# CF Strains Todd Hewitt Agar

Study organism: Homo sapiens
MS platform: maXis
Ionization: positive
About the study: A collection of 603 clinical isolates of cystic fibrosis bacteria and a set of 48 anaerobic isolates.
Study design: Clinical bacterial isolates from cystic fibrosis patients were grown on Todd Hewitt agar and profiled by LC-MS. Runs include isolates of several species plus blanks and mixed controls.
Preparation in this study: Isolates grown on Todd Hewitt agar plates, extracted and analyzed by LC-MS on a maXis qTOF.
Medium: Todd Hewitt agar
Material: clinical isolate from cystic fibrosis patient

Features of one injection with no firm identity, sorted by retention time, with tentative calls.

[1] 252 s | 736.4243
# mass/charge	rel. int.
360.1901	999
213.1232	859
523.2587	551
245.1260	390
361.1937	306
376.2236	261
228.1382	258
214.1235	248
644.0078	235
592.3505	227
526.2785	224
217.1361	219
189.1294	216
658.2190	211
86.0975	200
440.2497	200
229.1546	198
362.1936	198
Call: By mass alone: 86.0975 C5H12N+. Commonly read as 86.0975 (leucine or isoleucine immonium), though other structures fit.

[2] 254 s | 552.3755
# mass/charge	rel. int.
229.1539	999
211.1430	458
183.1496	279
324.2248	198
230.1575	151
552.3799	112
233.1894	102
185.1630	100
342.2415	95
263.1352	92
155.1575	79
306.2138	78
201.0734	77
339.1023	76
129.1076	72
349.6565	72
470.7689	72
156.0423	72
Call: C28H50N5O6+; most likely C28H49N5O6 as [M+H]+. No structure assigned. Estimated probability 0.79.
Ranked candidates for C28H49N5O6 [M+H]+: CCC(C)C(N)C(=O)N1CCCC1C(=O)NC(C(=O)N1CCCC1C(=O)NC(C(=O)O)C(C)CC)C(C)CC (in silico) (15%); CC(C)CC(N)C(=O)N1CCCC1C(=O)NC(CC(C)C)C(=O)N1CCCC1C(=O)NC(CC(C)C)C(=O)O (4%); something else (81%)
Fragment ions: 552.3799 C28H50N5O6+ precursor; 342.2415 C22H32NO2+; 306.2138 C12H28N5O4+; 263.1352 C9H19N4O5+; 233.1894 C16H25O+; 229.1539 C11H21N2O3+; 211.1430 C11H19N2O2+; 183.1496 C10H19N2O+

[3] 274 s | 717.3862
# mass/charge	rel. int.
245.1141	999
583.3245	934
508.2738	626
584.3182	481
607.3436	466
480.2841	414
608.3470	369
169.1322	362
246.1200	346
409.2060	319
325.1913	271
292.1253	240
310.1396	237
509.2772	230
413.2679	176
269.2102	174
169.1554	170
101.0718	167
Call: By mass alone: 101.0718 C4H9N2O+.

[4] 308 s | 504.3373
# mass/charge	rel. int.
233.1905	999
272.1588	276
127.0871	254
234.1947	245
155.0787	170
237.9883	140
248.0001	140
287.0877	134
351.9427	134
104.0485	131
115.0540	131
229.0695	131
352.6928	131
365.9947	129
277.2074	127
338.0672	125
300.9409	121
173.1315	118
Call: By mass alone: 127.0871 C6H11N2O+, 115.0540 C9H7+.

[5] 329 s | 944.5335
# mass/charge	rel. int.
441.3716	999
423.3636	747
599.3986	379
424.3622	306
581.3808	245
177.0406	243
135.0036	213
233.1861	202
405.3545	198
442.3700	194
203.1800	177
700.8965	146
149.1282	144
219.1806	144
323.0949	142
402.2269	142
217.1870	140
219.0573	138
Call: Best ion formula, uncertain: C51H78NO15+. Estimated probability 0.58.
Fragment ions: 599.3986 C29H59O12+; 581.3808 C36H53O6+; 442.3700 C29H48NO2+; 441.3716 C30H49O2+; 423.3636 C30H47O+; 405.3545 C23H49O5+; 402.2269 C23H32NO5+; 323.0949 C12H19O10+; 203.1800 C15H23+

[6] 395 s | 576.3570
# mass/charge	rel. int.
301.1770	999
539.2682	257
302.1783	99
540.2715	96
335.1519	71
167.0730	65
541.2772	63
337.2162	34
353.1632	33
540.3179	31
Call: Tentative formulas, best first: C29H54NO8S+, score 0.09.

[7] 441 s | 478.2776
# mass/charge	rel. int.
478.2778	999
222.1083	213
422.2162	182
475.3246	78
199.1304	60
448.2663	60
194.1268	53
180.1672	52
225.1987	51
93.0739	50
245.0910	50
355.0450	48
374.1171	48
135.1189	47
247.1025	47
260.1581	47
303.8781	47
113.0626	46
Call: Precursor loses CH2O to 448.2663, C4H8 to 422.2162.

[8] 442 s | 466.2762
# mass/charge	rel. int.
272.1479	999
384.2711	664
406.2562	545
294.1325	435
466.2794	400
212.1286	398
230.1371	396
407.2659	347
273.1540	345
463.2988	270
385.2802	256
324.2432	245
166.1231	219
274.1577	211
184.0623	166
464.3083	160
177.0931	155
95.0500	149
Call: Precursor loses C2H4O2 to 406.2562. By mass alone: 166.1231 C10H16NO+, 95.0500 C6H7O+.

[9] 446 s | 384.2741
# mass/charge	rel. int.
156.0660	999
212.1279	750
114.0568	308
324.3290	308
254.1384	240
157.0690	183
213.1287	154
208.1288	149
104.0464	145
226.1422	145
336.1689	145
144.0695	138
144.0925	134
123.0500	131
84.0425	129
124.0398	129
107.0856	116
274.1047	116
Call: Best ion formula, uncertain: C21H38NO5+. Estimated probability 0.80.
Fragment ions: 254.1384 C13H20NO4+; 226.1422 C12H20NO3+; 212.1279 C11H18NO3+; 156.0660 C7H10NO3+; 124.0398 C6H6NO2+; 107.0856 C8H11+

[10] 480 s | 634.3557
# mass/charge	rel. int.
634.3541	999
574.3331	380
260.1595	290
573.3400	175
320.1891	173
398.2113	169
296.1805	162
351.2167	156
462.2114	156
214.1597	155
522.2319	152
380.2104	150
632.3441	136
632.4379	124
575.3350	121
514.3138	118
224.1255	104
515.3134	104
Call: Best ion formula, uncertain: C30H48N7O8+. The call may need more than this one scan. Estimated probability 0.62.
Fragment ions: 634.3541 C30H48N7O8+ precursor; 574.3331 C28H44N7O6+ (C2H4O2 lost); 573.3400 C29H45N6O6+ (CH3NO2 lost); 522.2319 C22H32N7O8+; 380.2104 C14H30N5O7+; 320.1891 C12H26N5O5+; 214.1597 C15H20N+

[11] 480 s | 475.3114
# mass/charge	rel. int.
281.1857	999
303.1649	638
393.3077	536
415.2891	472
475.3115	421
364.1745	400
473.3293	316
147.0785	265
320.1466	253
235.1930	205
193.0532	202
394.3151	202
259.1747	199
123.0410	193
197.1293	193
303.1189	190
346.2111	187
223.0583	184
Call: Precursor loses C2H4O2 to 415.2891.

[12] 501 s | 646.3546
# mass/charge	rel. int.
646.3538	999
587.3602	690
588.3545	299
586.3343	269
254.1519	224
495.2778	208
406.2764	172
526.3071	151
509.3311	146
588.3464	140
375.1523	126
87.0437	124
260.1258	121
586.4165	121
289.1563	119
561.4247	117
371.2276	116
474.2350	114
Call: Precursor loses C2H4O2 to 586.3343. By mass alone: 87.0437 C4H7O2+.

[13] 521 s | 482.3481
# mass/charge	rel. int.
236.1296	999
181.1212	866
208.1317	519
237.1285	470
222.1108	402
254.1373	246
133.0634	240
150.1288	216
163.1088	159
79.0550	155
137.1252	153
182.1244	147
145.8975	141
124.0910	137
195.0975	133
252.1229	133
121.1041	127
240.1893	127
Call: By mass alone: 79.0550 C6H7+.

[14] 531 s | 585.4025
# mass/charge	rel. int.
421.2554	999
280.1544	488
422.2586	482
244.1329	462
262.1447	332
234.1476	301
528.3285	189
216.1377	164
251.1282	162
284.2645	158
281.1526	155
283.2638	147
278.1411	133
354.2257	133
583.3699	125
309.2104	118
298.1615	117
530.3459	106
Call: Tentative formulas, best first: C31H58N2O6P+, score 0.11.

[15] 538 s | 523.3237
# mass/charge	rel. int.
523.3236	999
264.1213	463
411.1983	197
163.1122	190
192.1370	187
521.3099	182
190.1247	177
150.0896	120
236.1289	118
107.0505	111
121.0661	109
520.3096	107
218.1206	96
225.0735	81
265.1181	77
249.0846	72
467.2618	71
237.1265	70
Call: Precursor loses C4H8 to 467.2618. By mass alone: 163.1122 C11H15O+.

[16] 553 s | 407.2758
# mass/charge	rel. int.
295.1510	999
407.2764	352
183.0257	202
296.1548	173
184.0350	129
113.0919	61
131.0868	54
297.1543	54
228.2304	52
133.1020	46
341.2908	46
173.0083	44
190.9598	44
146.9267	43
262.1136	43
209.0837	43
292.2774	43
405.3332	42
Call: Tentative formulas, best first: C19H39N2O7+, score 0.10.

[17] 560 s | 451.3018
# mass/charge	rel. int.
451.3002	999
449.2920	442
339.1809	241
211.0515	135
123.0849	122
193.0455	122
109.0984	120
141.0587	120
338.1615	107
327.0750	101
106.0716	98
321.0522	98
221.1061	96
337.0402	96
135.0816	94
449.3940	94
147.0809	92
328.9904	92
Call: No confident match or formula.
